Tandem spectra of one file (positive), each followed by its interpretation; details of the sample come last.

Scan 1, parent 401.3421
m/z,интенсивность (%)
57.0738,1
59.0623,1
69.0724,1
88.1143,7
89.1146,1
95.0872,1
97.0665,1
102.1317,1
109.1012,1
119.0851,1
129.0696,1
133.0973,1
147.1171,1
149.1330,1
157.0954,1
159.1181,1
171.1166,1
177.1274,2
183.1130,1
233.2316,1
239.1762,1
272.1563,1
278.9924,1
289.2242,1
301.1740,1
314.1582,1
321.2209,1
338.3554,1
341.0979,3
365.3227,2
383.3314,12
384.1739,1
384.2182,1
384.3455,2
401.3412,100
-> Ion formula C27H45O2+; adduct and structure open. RT 3.8 min.

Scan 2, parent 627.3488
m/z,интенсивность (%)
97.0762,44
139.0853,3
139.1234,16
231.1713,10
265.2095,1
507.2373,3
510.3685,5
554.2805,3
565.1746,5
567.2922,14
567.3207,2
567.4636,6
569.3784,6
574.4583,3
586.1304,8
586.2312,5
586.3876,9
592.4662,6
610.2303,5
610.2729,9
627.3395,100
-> By mass alone: 139.1234 C8H15N2+, 97.0762 C5H9N2+. RT 2.1 min.

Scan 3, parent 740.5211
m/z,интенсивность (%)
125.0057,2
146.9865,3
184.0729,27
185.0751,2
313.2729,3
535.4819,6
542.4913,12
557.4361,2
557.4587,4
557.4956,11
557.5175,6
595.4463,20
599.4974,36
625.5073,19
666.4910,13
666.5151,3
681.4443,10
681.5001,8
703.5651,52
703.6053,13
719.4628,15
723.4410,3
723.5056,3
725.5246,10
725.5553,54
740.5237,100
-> Best ion formula, uncertain: C41H75NO8P+. RT 5.9 min.

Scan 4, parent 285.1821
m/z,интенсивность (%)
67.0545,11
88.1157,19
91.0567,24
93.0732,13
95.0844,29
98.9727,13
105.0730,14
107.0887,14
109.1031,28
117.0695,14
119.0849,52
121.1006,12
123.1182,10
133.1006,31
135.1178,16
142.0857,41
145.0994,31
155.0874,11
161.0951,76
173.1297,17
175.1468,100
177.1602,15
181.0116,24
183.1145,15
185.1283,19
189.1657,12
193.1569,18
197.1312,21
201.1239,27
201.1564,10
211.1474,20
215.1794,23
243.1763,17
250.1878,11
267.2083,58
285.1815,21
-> Best ion formula, uncertain: C17H26NaO2+. RT 2.7 min.

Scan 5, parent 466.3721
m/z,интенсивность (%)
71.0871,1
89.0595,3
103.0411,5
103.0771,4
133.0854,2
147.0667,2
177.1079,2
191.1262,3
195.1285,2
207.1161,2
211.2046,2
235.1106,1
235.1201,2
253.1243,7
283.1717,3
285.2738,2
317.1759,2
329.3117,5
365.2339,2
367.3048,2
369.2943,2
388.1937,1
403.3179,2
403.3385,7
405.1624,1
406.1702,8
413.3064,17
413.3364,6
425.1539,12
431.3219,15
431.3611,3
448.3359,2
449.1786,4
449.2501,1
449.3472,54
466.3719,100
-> Best ion formula, uncertain: C24H52NO7+. This spectrum alone may not be enough to confirm it. RT 1.4 min.

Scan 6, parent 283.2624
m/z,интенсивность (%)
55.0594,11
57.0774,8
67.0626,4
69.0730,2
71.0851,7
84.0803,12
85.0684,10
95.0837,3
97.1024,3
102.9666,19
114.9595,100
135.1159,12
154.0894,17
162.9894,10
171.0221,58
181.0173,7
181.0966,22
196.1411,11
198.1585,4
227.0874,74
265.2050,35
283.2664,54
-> By mass alone: 71.0851 C5H11+. RT 2.9 min.

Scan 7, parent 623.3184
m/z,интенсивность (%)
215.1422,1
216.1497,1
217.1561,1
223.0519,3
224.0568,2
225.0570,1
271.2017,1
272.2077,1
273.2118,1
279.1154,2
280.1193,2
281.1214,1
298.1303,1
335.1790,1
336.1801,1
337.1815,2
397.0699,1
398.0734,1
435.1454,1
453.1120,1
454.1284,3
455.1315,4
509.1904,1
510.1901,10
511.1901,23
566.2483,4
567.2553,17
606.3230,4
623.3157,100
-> Best ion formula, uncertain: C33H51O7P2+. The selected precursor is its M+2 isotope peak. RT 4.6 min.

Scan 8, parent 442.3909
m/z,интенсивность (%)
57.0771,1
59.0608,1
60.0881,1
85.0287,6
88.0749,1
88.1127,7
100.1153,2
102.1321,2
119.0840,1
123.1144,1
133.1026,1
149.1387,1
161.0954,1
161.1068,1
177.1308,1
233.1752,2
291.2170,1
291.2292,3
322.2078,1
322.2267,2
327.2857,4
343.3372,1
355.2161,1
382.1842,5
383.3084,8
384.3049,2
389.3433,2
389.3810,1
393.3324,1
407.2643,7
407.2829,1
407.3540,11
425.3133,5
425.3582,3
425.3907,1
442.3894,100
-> Losses from the precursor: H2O + NH3 to 407.3540. By mass alone: 161.1068 C10H13N2+, 88.1127 C5H14N+, 85.0287 C4H5O2+, 59.0608 C2H7N2+. RT 2.8 min.

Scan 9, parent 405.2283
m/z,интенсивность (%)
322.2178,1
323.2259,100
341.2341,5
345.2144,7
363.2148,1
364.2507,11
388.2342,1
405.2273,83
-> Ranked ion formulas (unconfirmed): C24H29N4O2+ (62% of fragment height). RT 3.1 min.

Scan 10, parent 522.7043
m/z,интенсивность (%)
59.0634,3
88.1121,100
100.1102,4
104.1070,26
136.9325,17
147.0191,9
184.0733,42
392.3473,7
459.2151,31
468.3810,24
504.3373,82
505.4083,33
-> By mass alone: 104.1070 C5H14NO+, 88.1121 C5H14N+. RT 2.5 min.

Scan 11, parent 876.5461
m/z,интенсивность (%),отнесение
413.2698,1,C26H37O4+
414.2798,1,C29H36NO+
489.2475,1,
628.5347,1,
693.4822,15,
778.5424,2,
789.4739,1,
793.5641,1,
817.4784,12,C47H71NaO8P+ (C3H9N lost)
844.6105,1,
876.5498,100,C50H80NNaO8P+ precursor
-> Tentatively the lipid PC 42:10 (C50H80NO8P, [M+Na]+). A better scan would help confirm this. RT 5.9 min.

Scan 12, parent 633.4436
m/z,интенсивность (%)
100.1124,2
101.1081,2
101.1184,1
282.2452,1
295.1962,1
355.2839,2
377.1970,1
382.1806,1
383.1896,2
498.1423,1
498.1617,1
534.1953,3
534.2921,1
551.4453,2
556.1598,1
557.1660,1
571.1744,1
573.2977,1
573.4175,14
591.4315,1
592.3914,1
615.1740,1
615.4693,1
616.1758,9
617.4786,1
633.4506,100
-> By mass alone: 101.1081 C5H13N2+, 100.1124 C6H14N+. RT 2.2 min.

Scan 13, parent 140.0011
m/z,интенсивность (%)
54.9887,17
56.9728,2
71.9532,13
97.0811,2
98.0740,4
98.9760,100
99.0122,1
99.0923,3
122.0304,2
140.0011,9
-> Likely inorganic or metal-containing ion. RT 3.7 min.

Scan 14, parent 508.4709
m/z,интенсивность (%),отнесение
228.2291,1,
234.2271,1,
250.2532,6,C17H32N+
262.2525,66,C18H32N+
280.2641,9,C18H34NO+
460.4539,1,
472.4518,8,C32H58NO+ (2 H2O lost)
490.4608,100,C32H60NO2+ (H2O lost)
508.4720,23,C32H62NO3+ precursor
-> Tentatively the lipid Cer 32:2;O2 (C32H61NO3, [M+H]+). RT 5.6 min.

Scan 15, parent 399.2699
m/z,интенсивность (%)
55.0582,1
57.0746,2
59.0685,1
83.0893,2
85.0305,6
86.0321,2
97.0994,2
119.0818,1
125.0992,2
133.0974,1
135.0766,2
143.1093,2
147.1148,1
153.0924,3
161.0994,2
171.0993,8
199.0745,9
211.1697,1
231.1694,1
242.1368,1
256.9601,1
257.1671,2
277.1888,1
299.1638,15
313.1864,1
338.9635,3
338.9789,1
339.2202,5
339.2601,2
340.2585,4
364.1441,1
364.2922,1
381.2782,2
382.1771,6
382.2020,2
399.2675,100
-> By mass alone: 133.0974 C5H13N2O2+, 119.0818 C4H11N2O2+. RT 1.4 min.

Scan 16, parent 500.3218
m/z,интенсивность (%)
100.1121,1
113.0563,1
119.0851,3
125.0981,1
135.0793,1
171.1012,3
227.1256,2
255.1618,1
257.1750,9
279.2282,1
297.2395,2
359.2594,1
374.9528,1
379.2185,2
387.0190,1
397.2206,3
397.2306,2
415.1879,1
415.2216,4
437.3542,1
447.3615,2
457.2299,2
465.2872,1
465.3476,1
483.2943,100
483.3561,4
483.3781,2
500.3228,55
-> Ranked ion formulas (unconfirmed): C26H46NO8+ (61% of fragment height). The first would be C26H42O8 as [M+NH4]+. If C26H46NO8+: main product ions: 483.2943 C26H43O8+, 257.1750 C14H25O4+. RT 1.2 min.

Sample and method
Source: Homo sapiens
Sample metadata: material: postmortem serum; clinical group: Sudden Infant Death Syndrome; method: positive mode
Data set: Metabolomics Workbench ST000673 - GNPS - Lipidomics in (SIDS) Sudden Infant Death Syndrome
Keywords: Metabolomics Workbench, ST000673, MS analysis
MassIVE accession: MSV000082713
